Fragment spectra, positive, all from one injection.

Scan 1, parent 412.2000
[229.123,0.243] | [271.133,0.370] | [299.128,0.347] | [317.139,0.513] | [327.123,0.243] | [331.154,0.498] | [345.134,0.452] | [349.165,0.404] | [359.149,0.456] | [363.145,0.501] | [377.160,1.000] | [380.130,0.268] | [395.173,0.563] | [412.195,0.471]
Precursor loses NH3 to 395.173. No confident formula. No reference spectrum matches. Retention time: 6.1 min.

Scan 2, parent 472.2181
[101.060,0.521] C5H9O2+ | [117.055,1.000] C5H9O3+ | [161.081,0.089] C7H13O4+ | [273.209,0.047] | [299.130,0.041] | [345.137,0.048] | [359.152,0.048] | [377.126,0.045] | [377.164,0.046] | [405.160,0.064] | [419.171,0.050] C22H27O8+ loss of 2 H2O + NH3 | [423.175,0.048] | [437.190,0.052]
Ion C22H34NO10+, likely [M+NH4]+ of C22H30O10; structure open. This scan alone may not settle the call. Confidence 0.91. Retention time: 6.1 min.

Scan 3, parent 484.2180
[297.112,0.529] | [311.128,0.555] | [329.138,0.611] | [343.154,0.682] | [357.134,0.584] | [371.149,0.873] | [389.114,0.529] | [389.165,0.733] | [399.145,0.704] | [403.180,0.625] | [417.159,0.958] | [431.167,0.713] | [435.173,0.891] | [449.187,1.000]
Ion C23H34NO10+, likely [M+NH4]+ of C23H30O10; structure open. Retention time: 6.1 min.

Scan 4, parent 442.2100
[241.123,0.430] C16H17O2+ | [269.117,0.497] | [283.133,0.418] C18H19O3+ | [287.128,0.489] | [301.143,0.472] C18H21O4+ | [315.122,0.524] C18H19O5+ | [329.138,0.850] C19H21O5+ | [347.149,0.807] C19H23O6+ loss of C2H9NO3 | [357.133,0.454] C20H21O6+ loss of CH11NO3 | [361.165,0.465] C20H25O6+ loss of CH7NO3 | [375.145,0.801] C20H23O7+ loss of CH9NO2 | [389.159,0.622] C21H25O7+ loss of 2 H2O + NH3 | [393.160,0.616] | [407.173,1.000]
Ion C21H32NO9+, likely [M+NH4]+ of C21H28O9; structure open. Confidence 0.95. Retention time: 6.1 min.

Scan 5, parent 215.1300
[95.086,0.201] C7H11+ | [97.065,0.396] C6H9O+ | [101.096,0.283] C6H13O+ | [109.065,0.080] C7H9O+ | [109.101,0.062] C8H13+ | [111.044,0.131] C6H7O2+ | [113.096,0.179] C7H13O+ | [123.081,0.094] C8H11O+ loss of C3H8O3 | [129.091,1.000] C7H13O2+ loss of C4H6O2 | [137.096,0.177] C9H13O+ loss of C2H6O3 | [155.071,0.078] C8H11O3+ loss of C3H8O | [155.107,0.647] C9H15O2+ loss of C2H4O2 | [165.091,0.104] C10H13O2+ loss of CH6O2 | [197.117,0.169] C11H17O3+ loss of H2O
Ion C11H19O4+, likely [M+H]+ of C11H18O4; structure open. Confidence 0.74. Retention time: 6.2 min.

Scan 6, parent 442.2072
[269.117,0.538] | [287.128,0.537] | [301.143,0.475] C18H21O4+ | [315.123,0.637] C18H19O5+ | [329.139,0.787] C19H21O5+ | [333.133,0.493] C18H21O6+ | [347.112,0.487] C18H19O7+ loss of C3H13NO2 | [347.150,0.885] C19H23O6+ loss of C2H9NO3 | [361.168,0.487] | [375.144,0.904] C20H23O7+ loss of CH9NO2 | [389.159,0.565] C21H25O7+ loss of 2 H2O + NH3 | [393.160,0.754] | [407.174,1.000] | [425.188,0.546]
Ion C21H32NO9+, likely [M+NH4]+ of C21H28O9; structure open. Confidence 0.99. Retention time: 6.3 min.

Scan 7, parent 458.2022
[275.128,0.495] C16H19O4+ | [285.112,0.644] | [303.122,0.696] | [313.106,0.576] C18H17O5+ | [331.118,0.785] C18H19O6+ | [345.133,0.713] C19H21O6+ | [349.128,0.596] C18H21O7+ | [363.144,0.946] C19H23O7+ loss of C2H9NO3 | [373.126,0.546] | [377.162,0.496] | [381.155,0.494] C19H25O8+ loss of C2H7NO2 | [391.137,1.000] | [409.149,0.997] C20H25O9+ loss of CH7NO | [423.163,0.902]
Ion C21H32NO10+, likely [M+NH4]+ of C21H28O10; structure open. Confidence 0.96. Retention time: 6.4 min.

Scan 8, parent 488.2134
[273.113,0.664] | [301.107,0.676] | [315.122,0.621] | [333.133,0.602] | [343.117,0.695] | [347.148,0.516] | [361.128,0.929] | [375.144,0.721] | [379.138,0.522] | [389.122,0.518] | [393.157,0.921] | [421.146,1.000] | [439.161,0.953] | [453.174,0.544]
Ion C22H34NO11+, likely [M+NH4]+ of C22H30O11; structure open. Retention time: 6.4 min.

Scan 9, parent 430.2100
[83.049,0.263] C5H7O+ | [117.055,1.000] C5H9O3+ | [118.058,0.198] | [275.128,0.208] | [285.112,0.217] C17H17O4+ | [303.122,0.276] C17H19O5+ | [317.138,0.302] C18H21O5+ | [321.134,0.212] C17H21O6+ | [335.112,0.205] C17H19O7+ loss of C3H13NO2 | [335.149,0.314] C18H23O6+ loss of C2H9NO3 | [345.134,0.232] C19H21O6+ loss of CH11NO3 | [363.145,0.361] C19H23O7+ loss of CH9NO2 | [381.155,0.295] C19H25O8+ loss of CH7NO | [395.171,0.300] C20H27O8+ loss of H2O + NH3
Ion C20H32NO9+, likely [M+NH4]+ of C20H28O9; structure open. Confidence 0.86. Retention time: 6.4 min.

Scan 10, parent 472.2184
[103.075,0.260] C5H11O2+ | [117.055,0.788] C5H9O3+ | [131.070,1.000] C6H11O3+ | [285.112,0.201] | [299.128,0.251] | [317.138,0.196] | [327.122,0.224] C19H19O5+ | [345.134,0.259] C19H21O6+ | [359.149,0.303] C20H23O6+ | [377.161,0.269] C20H25O7+ loss of C2H9NO3 | [387.143,0.251] C21H23O7+ loss of CH11NO3 | [405.157,0.336] | [423.173,0.262] | [437.187,0.279]
Ion C22H34NO10+, likely [M+NH4]+ of C22H30O10; structure open. Confidence 0.88. Retention time: 6.4 min.

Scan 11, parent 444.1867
[243.102,0.519] C15H15O3+ | [289.107,0.673] | [303.122,0.555] C17H19O5+ | [317.102,0.609] C17H17O6+ | [317.139,0.627] C18H21O5+ | [331.117,0.604] C18H19O6+ | [331.155,0.583] C19H23O5+ | [335.112,0.557] C17H19O7+ | [349.128,0.930] C18H21O7+ loss of C2H9NO3 | [363.144,0.517] C19H23O7+ loss of CH7NO3 | [377.122,0.735] C19H21O8+ loss of CH9NO2 | [377.160,0.762] | [395.129,1.000] | [409.142,0.730]
Ion C20H30NO10+, likely [M+NH4]+ of C20H26O10; structure open. Confidence 0.98. Retention time: 6.4 min.

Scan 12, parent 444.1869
[289.107,0.756] | [299.127,0.604] C18H19O4+ | [303.123,0.590] C17H19O5+ | [317.102,0.580] C17H17O6+ | [317.138,0.578] C18H21O5+ | [331.118,0.612] C18H19O6+ | [331.154,0.618] C19H23O5+ | [335.112,0.569] C17H19O7+ | [349.128,1.000] C18H21O7+ loss of C2H9NO3 | [377.123,0.769] C19H21O8+ loss of CH9NO2 | [377.161,0.747] | [395.129,0.872] | [409.139,0.637] | [409.196,0.596]
Ion C20H30NO10+, likely [M+NH4]+ of C20H26O10; structure open. This scan alone may not settle the call. Confidence 0.91. Retention time: 6.5 min.

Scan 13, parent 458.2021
[243.102,0.469] C15H15O3+ | [271.097,0.490] | [285.112,0.530] | [289.107,0.507] | [303.122,0.611] | [313.107,0.530] C18H17O5+ | [317.139,0.581] C18H21O5+ | [331.118,0.720] C18H19O6+ | [345.134,0.812] C19H21O6+ | [349.129,0.646] C18H21O7+ | [363.144,0.960] C19H23O7+ loss of C2H9NO3 | [391.136,1.000] | [409.148,0.965] | [423.163,0.690]
The ion is C21H32NO10+. Confidence 1.00. Retention time: 6.5 min.

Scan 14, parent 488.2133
[117.055,0.876] C5H9O3+ | [283.096,0.662] | [301.107,0.818] | [315.122,0.779] | [319.118,0.708] | [343.117,0.869] C19H19O6+ | [361.128,0.986] C19H21O7+ | [375.144,0.937] C20H23O7+ | [379.138,0.657] | [393.155,0.902] C20H25O8+ loss of C2H9NO3 | [421.146,1.000] | [439.157,0.794] | [447.347,0.764] | [453.175,0.886] C22H29O10+ loss of H2O + NH3
Ion C22H34NO11+, likely [M+NH4]+ of C22H30O11; structure open. Confidence 0.76. Retention time: 6.6 min.

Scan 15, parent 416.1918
[149.024,0.189] C8H5O3+ | [159.065,0.417] C7H11O4+ | [189.076,1.000] C8H13O5+ | [193.050,0.821] C10H9O4+ | [261.112,0.223] | [275.128,0.184] C16H19O4+ | [289.107,0.271] C16H17O5+ | [303.123,0.209] C17H19O5+ | [307.117,0.182] C16H19O6+ | [321.133,0.300] C17H21O6+ loss of C2H9NO3 | [339.144,0.179] C17H23O7+ loss of C2H7NO2 | [349.128,0.296] C18H21O7+ loss of CH9NO2 | [367.139,0.305] C18H23O8+ loss of CH7NO | [381.152,0.242]
Ion C19H30NO9+, likely [M+NH4]+ of C19H26O9; structure open. Confidence 0.88. Retention time: 6.7 min.

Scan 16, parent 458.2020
[243.102,0.618] C15H15O3+ | [257.118,0.611] | [271.097,0.640] | [285.112,0.609] | [303.123,0.748] | [313.107,0.512] C18H17O5+ | [317.138,0.601] C18H21O5+ | [331.117,0.810] C18H19O6+ | [345.133,0.587] C19H21O6+ | [363.144,0.957] C19H23O7+ loss of C2H9NO3 | [381.156,0.518] C19H25O8+ loss of C2H7NO2 | [391.135,0.922] | [409.148,1.000] | [423.160,0.728]
The ion is C21H32NO10+. Confidence 1.00. Retention time: 6.7 min.

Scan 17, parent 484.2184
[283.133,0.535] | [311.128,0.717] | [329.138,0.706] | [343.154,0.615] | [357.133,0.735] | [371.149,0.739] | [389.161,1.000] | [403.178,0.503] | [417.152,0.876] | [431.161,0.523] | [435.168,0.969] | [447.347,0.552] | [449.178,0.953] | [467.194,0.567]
Ion C23H34NO10+, likely [M+NH4]+ of C23H30O10; structure open. Retention time: 6.7 min.

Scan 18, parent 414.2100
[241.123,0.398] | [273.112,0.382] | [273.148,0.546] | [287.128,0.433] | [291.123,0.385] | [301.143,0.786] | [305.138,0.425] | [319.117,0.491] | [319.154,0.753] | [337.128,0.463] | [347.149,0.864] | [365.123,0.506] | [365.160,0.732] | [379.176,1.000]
Tentative composition C18H33NNaO8+. Another ion of the same compound would help confirm this. Retention time: 6.8 min.

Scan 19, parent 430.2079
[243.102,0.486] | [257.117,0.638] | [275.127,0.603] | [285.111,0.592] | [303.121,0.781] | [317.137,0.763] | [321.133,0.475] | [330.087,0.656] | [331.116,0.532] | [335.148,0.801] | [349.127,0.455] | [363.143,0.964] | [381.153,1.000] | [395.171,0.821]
Ion C20H32NO9+, likely [M+NH4]+ of C20H28O9; structure open. Retention time: 6.9 min.

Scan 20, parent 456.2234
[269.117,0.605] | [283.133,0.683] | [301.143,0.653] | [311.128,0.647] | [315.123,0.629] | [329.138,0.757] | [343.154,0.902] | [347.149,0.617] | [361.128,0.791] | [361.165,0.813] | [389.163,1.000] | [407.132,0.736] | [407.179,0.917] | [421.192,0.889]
The ion is C22H34NO9+. Retention time: 6.9 min.

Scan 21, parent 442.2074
[115.076,0.086] C6H11O2+ | [117.091,1.000] C6H13O2+ | [131.070,0.443] C6H11O3+ | [175.133,0.385] C9H19O3+ | [233.175,0.111] C12H25O4+ | [315.123,0.108] C18H19O5+ | [329.139,0.099] C19H21O5+ | [333.133,0.090] C18H21O6+ | [347.150,0.127] C19H23O6+ loss of C2H9NO3 | [365.161,0.090] C19H25O7+ loss of C2H7NO2 | [375.145,0.129] C20H23O7+ loss of CH9NO2 | [393.156,0.131] C20H25O8+ loss of CH7NO | [407.167,0.122] | [425.311,0.102]
Ion C21H32NO9+, likely [M+NH4]+ of C21H28O9; structure open. Confidence 0.90. Retention time: 7.0 min.

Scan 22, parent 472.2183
[89.060,0.560] C4H9O2+ | [99.044,0.631] C5H7O2+ | [257.117,0.544] C16H17O3+ | [285.112,0.593] | [299.128,0.706] | [317.138,0.597] | [345.134,0.910] C19H21O6+ | [359.149,0.772] C20H23O6+ | [363.145,0.682] C19H23O7+ | [377.162,1.000] | [387.141,0.517] | [405.153,0.977] C21H25O8+ loss of CH9NO2 | [423.168,0.971] | [437.180,0.668] C22H29O9+ loss of H2O + NH3
Ion C22H34NO10+, likely [M+NH4]+ of C22H30O10; structure open. Confidence 0.95. Retention time: 7.0 min.

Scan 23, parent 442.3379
[115.076,0.078] C6H11O2+ | [117.055,0.047] C5H9O3+ | [117.091,1.000] C6H13O2+ | [131.071,0.121] C6H11O3+ | [175.133,0.371] C9H19O3+ | [233.175,0.125] C12H25O4+ | [251.186,0.047] C12H27O5+ | [347.149,0.052] | [375.144,0.047] | [393.156,0.051] | [407.169,0.041] | [425.312,0.100] C21H45O8+ loss of NH3
Likely PPG (7), CC(O)COC(C)COC(C)COC(C)COC(C)COC(C)COC(C)CO (C21H44O8, [M+NH4]+). Confidence 0.72. Retention time: 7.0 min.
Chance of each structure for C21H44O8 [M+NH4]+: PPG (7), CC(O)COC(C)COC(C)COC(C)COC(C)COC(C)COC(C)CO, p=0.72 | CC(O)COCC(C)OCC(C)OCC(C)OCC(C)OCC(C)OCC(C)O, p=0.04 | none of these, p=0.24

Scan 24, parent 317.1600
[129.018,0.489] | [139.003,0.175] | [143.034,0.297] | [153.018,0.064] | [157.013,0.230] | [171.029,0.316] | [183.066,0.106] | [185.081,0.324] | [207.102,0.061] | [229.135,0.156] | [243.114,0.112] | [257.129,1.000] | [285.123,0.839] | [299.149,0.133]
The ion is C15H25O7+. Retention time: 7.0 min.

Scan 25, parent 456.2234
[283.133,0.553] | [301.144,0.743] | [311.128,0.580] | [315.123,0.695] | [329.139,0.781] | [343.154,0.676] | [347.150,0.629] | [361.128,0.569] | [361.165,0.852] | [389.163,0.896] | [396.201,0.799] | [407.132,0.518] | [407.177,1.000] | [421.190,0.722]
The ion is C22H34NO9+. Retention time: 7.0 min.

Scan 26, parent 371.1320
[101.060,0.301] C5H9O2+ | [141.053,0.076] C5H10NaO3+ | [173.096,0.078] C12H13O+ | [201.091,0.088] C13H13O2+ | [219.102,0.075] C13H15O3+ | [225.074,0.122] C9H14NaO5+ | [233.117,0.093] C14H17O3+ | [261.112,0.108] | [271.079,0.499] C10H16NaO7+ | [275.128,0.074] | [293.138,0.084] | [297.058,0.102] C11H14NaO8+ loss of C4H10O | [325.126,0.259] C14H22NaO7+ loss of CH2O2 | [371.131,1.000] C15H24NaO9+ precursor
Ion C15H24NaO9+, likely [M+Na]+ of C15H24O9; structure open. This scan alone may not settle the call. Confidence 0.81. Retention time: 7.1 min.

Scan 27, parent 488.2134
[103.039,0.073] C4H7O3+ | [113.023,0.373] C5H5O3+ | [149.024,0.609] C8H5O3+ | [171.066,1.000] C8H11O4+ | [189.076,0.080] C8H13O5+ | [207.066,0.389] C11H11O4+ | [247.118,0.264] C11H19O6+ | [265.107,0.334] C14H17O5+ | [301.107,0.055] | [361.128,0.070] C19H21O7+ | [393.153,0.055] | [421.143,0.066] | [439.155,0.054] | [453.173,0.066]
Ion C22H34NO11+, likely [M+NH4]+ of C22H30O11; structure open. Confidence 0.89. Retention time: 7.1 min.

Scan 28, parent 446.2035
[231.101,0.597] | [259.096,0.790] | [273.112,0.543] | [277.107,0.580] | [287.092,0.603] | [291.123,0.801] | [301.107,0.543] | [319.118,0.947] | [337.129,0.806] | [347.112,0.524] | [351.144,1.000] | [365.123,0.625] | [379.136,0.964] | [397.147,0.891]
Reads as metal adduct ion. Confidence 0.63. Retention time: 7.2 min.

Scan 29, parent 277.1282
[101.023,0.176] C4H5O3+ | [119.034,0.084] C4H7O4+ | [129.018,1.000] C5H5O4+ | [139.003,0.064] | [143.034,0.811] C6H7O4+ | [171.029,0.047] | [185.081,0.507] C9H13O4+ loss of C3H8O3
[M+H]+ of C12H20O7; best candidate, uncertain: CCCCOC(=O)CC(O)(CC(=O)OC)C(=O)OC. Confidence 0.50. Retention time: 7.2 min.
Chance of each structure for C12H20O7 [M+H]+: CCCCOC(=O)CC(O)(CC(=O)OC)C(=O)OC, p=0.50 | none of these, p=0.50

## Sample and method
Source given for the study: environmental samples
Acquired on: Q Exactive
Preparation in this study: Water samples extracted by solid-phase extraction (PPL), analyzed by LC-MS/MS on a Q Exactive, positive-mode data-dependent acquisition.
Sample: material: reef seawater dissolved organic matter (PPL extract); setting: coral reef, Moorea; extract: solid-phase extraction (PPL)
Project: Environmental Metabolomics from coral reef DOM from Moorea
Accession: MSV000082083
